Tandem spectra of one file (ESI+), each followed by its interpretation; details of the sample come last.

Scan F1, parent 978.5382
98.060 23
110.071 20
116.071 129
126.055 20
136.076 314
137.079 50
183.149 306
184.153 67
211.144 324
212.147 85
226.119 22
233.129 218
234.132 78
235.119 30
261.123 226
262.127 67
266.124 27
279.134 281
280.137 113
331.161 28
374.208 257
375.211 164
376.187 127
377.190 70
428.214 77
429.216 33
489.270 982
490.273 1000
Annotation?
Ion formula probably C50H73N8O12+. What was isolated is the M+1 isotope of that ion. Retention 3.6 min.

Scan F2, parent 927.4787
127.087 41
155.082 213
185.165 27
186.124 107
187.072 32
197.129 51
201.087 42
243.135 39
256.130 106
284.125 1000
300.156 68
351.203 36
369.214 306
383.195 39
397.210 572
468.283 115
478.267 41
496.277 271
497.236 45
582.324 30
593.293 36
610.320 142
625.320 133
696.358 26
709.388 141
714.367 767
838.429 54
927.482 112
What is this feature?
Ion formula probably C40H67N10O15+. Retention 3.7 min.
Peaks:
127.087 = C6H11N2O+
155.082 = C7H11N2O2+
186.124 = C8H16N3O2+
197.129 = C10H17N2O2+
201.087 = C8H13N2O4+
838.429 = C37H60N9O13+ (C3H7NO2 lost)
927.482 = C40H67N10O15+ precursor

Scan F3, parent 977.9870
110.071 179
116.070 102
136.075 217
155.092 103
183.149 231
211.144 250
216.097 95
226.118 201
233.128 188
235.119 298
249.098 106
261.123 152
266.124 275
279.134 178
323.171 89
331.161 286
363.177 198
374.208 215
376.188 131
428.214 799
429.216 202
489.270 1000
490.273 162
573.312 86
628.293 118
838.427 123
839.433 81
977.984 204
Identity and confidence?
Fragments with one fitting formula: 155.092 C6H11N4O+, 116.070 C5H10NO2+, 110.071 C5H8N3+. Possible markers: 110.071 (histidine immonium). Retention 3.7 min.

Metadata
Organism: Escherichia coli
Acquired on: Orbitrap ID-X
Method: Orbitrap ID-X LC-MS/MS
Medium: LB
Extract: XAD resin
Project: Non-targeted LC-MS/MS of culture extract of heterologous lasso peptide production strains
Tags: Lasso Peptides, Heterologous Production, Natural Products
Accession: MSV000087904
